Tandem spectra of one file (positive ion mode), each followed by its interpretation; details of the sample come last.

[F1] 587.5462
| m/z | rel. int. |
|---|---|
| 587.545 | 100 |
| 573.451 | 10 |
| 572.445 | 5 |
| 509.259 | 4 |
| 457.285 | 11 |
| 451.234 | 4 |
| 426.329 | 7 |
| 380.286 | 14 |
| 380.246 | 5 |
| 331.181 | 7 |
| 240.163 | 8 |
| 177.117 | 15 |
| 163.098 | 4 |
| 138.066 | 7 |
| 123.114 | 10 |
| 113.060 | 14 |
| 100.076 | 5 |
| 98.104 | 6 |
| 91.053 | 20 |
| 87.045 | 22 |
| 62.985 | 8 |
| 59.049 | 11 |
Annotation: Ion formula C36H72N2NaO2+; adduct and structure open. Another ion of the same compound would help confirm this. Observed at 4.9 min.

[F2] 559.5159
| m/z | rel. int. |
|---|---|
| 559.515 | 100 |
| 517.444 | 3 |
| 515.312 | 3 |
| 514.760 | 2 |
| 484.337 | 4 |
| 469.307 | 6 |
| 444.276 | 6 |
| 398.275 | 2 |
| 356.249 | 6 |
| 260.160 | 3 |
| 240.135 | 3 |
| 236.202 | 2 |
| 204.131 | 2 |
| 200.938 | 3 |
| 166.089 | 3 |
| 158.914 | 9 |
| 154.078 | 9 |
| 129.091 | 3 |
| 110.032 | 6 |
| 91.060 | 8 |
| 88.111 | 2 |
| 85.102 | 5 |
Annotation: Ion formula C34H68N2NaO2+; adduct and structure open. Another ion of the same compound would help confirm this. Observed at 5.1 min.

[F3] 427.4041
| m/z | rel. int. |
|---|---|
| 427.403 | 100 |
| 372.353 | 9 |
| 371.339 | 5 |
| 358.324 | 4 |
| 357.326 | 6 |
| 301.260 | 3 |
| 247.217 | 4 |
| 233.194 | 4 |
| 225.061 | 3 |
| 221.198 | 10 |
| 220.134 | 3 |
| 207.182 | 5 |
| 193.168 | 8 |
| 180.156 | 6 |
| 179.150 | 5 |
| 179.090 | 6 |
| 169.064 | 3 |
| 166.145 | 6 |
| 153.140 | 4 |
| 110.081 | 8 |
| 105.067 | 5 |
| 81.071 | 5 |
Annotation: By mass alone: 153.140 C9H17N2+, 81.071 C6H9+. No formula scored well. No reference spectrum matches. Observed at 4.5 min.

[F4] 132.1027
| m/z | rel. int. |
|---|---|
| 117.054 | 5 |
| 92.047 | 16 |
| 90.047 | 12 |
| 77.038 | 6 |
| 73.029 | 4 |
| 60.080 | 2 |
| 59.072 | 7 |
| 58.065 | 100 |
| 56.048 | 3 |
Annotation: Tentative composition C6H14NO2+. A better scan would help confirm this. Estimated probability 0.86. Observed at 4.8 min.

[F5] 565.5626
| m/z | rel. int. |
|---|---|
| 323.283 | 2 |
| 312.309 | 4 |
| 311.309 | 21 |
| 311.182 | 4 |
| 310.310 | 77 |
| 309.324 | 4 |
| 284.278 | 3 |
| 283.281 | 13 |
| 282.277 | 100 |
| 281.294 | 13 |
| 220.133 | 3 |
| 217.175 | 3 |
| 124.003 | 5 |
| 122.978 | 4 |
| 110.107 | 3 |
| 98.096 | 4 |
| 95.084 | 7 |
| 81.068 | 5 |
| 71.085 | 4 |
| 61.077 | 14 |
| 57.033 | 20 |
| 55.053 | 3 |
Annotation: Main product ions: 310.310 C20H40NO+, 282.277 C18H36NO+, 61.077 C2H9N2+, 57.033 C3H5O+. [M+H]+ of C36H72N2O2; probably N-[2-(hexadecanoylamino)ethyl]octadecanamide, CCCCCCCCCCCCCCCCCC(=O)NCCNC(=O)CCCCCCCCCCCCCCC or a near isomer. Class: Fatty Acyls. Estimated probability 0.73. Observed at 4.8 min.
Ranked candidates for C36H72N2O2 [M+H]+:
- N-[2-(hexadecanoylamino)ethyl]octadecanamide, CCCCCCCCCCCCCCCCCC(=O)NCCNC(=O)CCCCCCCCCCCCCCC (73%)
- none of these (27%)

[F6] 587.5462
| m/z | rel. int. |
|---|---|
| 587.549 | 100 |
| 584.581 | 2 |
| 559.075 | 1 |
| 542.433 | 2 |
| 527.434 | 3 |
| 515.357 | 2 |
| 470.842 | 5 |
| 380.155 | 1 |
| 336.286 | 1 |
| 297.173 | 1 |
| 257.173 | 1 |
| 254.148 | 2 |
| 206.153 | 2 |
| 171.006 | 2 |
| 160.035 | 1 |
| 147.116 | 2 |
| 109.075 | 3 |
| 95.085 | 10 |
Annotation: Ion formula C36H72N2NaO2+; adduct and structure open. Another ion of the same compound would help confirm this. Observed at 4.8 min.

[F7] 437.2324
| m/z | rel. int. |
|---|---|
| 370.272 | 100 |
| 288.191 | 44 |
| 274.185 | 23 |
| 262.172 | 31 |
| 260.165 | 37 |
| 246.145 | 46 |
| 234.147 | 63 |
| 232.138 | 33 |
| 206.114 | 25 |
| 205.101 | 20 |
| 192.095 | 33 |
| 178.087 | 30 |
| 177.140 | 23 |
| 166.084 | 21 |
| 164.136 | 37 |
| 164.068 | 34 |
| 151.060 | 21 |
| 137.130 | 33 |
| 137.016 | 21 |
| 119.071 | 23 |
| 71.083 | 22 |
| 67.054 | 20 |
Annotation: By mass alone: 67.054 C5H7+. No formula scored well. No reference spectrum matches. Observed at 4.6 min.

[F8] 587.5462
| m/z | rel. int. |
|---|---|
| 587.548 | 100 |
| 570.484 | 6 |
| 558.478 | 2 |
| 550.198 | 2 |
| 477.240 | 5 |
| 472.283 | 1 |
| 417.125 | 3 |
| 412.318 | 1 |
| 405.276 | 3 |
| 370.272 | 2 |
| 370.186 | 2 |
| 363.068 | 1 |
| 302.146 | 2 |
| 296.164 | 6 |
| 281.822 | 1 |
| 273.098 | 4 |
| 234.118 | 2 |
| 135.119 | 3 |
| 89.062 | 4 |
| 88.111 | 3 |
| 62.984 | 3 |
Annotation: Ion formula C36H72N2NaO2+; adduct and structure open. Another ion of the same compound would help confirm this. Observed at 4.8 min.

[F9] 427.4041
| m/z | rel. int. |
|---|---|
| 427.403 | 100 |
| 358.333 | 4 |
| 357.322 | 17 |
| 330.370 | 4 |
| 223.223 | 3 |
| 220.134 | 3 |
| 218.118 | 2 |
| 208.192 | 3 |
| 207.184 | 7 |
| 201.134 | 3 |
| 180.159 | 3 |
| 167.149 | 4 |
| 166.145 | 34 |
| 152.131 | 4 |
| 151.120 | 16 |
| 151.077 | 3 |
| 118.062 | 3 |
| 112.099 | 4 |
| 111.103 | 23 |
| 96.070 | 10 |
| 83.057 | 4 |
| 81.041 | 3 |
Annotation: No formula scored well. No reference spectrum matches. Observed at 4.6 min.

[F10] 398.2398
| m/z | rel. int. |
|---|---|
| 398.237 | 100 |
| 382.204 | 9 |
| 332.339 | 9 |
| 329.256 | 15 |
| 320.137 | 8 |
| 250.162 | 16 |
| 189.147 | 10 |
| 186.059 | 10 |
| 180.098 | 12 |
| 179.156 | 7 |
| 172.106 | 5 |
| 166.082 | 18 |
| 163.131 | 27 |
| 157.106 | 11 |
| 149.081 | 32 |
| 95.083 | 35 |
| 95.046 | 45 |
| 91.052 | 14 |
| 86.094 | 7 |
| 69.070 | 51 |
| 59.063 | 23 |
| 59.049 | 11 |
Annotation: By mass alone: 69.070 C5H9+, 59.049 C3H7O+. No formula scored well. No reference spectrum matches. Observed at 5.0 min.

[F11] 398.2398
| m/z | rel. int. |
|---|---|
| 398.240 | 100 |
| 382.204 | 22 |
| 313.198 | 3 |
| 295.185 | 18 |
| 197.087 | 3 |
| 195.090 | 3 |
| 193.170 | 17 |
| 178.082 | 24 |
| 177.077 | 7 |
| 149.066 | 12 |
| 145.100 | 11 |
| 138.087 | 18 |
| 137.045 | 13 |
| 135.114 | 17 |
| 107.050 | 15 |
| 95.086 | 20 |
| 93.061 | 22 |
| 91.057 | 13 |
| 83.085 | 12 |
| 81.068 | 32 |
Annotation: By mass alone: 95.086 C7H11+, 83.085 C6H11+. No formula scored well. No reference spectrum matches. Observed at 4.9 min.

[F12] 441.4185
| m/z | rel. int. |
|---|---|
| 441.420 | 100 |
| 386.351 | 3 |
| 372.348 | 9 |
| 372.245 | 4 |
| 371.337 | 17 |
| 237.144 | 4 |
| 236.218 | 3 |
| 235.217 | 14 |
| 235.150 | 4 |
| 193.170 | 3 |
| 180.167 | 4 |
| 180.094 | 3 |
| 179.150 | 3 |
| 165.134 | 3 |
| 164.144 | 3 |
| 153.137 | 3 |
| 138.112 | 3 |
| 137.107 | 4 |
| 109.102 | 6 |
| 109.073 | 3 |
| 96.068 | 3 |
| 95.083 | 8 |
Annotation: By mass alone: 164.144 C11H18N+, 109.102 C8H13+. No formula scored well. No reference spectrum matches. Observed at 4.7 min.

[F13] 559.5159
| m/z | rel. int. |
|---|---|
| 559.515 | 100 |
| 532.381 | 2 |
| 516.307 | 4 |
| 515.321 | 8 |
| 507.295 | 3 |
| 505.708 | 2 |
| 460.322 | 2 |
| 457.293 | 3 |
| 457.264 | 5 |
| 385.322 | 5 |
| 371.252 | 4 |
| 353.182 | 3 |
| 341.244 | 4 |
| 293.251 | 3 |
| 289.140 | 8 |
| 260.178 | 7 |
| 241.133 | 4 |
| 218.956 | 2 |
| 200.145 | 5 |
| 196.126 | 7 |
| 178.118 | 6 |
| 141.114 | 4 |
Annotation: Ion formula C34H68N2NaO2+; adduct and structure open. Another ion of the same compound would help confirm this. Observed at 5.1 min.

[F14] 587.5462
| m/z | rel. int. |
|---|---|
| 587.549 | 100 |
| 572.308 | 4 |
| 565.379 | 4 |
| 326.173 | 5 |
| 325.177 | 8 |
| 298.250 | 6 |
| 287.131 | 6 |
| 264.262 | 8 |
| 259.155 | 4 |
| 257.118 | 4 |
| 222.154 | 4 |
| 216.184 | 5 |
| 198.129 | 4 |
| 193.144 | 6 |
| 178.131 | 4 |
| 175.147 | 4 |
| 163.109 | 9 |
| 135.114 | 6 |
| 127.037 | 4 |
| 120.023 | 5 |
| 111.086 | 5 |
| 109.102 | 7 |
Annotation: Ion formula C36H72N2NaO2+; adduct and structure open. Another ion of the same compound would help confirm this. Observed at 4.7 min.

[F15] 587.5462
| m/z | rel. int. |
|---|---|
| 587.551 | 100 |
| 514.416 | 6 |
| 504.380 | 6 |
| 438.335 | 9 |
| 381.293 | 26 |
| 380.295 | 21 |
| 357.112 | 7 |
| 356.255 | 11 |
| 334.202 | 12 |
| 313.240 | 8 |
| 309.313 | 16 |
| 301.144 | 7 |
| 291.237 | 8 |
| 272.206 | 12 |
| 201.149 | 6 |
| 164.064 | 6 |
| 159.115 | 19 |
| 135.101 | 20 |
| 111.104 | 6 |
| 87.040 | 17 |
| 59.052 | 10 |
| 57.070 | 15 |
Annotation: Ion formula C36H72N2NaO2+; adduct and structure open. Another ion of the same compound would help confirm this. Observed at 4.9 min.

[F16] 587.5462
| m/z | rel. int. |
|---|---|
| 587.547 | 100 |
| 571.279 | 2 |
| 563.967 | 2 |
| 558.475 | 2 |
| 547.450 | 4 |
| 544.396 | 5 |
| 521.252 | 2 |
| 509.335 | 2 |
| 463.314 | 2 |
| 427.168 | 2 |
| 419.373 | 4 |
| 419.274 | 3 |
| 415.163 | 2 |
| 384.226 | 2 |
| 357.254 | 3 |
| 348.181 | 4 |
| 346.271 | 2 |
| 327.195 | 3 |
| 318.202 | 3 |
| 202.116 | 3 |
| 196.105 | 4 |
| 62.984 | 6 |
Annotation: Ion formula C36H72N2NaO2+; adduct and structure open. Another ion of the same compound would help confirm this. Observed at 4.7 min.

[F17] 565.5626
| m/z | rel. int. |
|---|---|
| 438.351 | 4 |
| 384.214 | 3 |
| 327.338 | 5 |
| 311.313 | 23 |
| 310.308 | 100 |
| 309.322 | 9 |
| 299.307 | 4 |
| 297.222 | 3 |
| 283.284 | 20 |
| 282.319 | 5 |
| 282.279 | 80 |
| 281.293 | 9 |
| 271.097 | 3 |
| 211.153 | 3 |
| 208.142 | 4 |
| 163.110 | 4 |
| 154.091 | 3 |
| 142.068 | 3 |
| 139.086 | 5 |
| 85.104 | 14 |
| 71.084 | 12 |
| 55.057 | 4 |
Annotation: Peaks explained: 310.308 C20H40NO+, 282.279 C18H36NO+, 281.293 C18H37N2+, 71.084 C5H11+. [M+H]+ of C36H72N2O2; probably N-[2-(hexadecanoylamino)ethyl]octadecanamide, CCCCCCCCCCCCCCCCCC(=O)NCCNC(=O)CCCCCCCCCCCCCCC or a near isomer. Class: Fatty Acyls. Estimated probability 0.75. Observed at 4.8 min.
Ranked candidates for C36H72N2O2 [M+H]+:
- N-[2-(hexadecanoylamino)ethyl]octadecanamide, CCCCCCCCCCCCCCCCCC(=O)NCCNC(=O)CCCCCCCCCCCCCCC (75%)
- none of these (25%)

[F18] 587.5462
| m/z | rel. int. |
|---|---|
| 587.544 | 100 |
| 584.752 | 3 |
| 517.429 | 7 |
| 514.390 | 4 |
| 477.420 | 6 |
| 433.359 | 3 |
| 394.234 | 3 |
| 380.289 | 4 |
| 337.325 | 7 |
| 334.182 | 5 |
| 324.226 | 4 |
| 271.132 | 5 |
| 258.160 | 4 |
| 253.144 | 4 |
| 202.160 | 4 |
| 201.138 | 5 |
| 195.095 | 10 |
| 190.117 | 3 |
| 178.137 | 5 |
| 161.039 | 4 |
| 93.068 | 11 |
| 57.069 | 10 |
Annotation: Ion formula C36H72N2NaO2+; adduct and structure open. Another ion of the same compound would help confirm this. Observed at 4.9 min.

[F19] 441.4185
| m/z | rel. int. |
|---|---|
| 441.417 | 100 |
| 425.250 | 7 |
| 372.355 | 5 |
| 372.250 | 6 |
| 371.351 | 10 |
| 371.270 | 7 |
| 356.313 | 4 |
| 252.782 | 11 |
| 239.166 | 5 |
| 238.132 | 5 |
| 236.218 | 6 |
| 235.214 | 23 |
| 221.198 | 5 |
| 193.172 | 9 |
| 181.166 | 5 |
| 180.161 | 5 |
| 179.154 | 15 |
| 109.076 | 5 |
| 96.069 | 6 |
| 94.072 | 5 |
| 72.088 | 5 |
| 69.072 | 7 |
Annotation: By mass alone: 109.076 C6H9N2+. No formula scored well. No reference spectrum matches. Observed at 4.8 min.

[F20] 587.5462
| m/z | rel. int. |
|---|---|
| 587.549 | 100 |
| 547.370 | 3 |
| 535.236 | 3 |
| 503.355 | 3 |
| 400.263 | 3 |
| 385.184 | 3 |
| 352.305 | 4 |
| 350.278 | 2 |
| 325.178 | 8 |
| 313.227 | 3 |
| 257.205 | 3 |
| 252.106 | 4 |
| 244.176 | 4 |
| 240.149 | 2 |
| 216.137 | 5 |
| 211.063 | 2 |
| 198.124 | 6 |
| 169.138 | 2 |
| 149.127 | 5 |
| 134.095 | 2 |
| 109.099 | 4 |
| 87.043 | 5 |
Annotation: Ion formula C36H72N2NaO2+; adduct and structure open. Another ion of the same compound would help confirm this. Observed at 4.7 min.

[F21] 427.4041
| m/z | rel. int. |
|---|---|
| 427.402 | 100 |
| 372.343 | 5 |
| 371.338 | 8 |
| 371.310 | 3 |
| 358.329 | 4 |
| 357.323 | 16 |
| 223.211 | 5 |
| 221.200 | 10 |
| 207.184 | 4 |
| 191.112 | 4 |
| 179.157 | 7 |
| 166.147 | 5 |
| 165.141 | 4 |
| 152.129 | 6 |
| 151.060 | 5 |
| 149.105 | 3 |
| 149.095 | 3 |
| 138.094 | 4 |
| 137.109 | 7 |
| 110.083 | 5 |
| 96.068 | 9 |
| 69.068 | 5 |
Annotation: Ranked ion formulas (unconfirmed): C29H51N2+, score 0.14. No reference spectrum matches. Observed at 4.5 min.

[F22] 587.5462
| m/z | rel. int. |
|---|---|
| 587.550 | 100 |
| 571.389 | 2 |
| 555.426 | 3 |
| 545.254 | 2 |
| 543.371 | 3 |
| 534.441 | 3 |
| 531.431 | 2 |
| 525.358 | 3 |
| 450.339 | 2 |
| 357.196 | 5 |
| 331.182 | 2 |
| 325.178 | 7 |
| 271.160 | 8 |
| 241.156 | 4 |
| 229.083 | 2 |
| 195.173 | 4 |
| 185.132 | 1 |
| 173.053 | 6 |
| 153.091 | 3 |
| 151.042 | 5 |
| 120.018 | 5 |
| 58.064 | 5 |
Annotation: Ion formula C36H72N2NaO2+; adduct and structure open. Another ion of the same compound would help confirm this. Observed at 4.7 min.

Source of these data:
Organism listed for the study: Marine sponges, algae and tunicates
Study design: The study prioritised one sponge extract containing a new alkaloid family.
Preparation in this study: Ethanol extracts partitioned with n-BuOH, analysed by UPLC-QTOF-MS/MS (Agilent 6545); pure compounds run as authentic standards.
Extract: n-BuOH partition of EtOH extract
Method: UPLC-QTOF MS/MS, Agilent 6545
Material: marine sponge n-BuOH extract
Data set: Marine Specimens Lab
MassIVE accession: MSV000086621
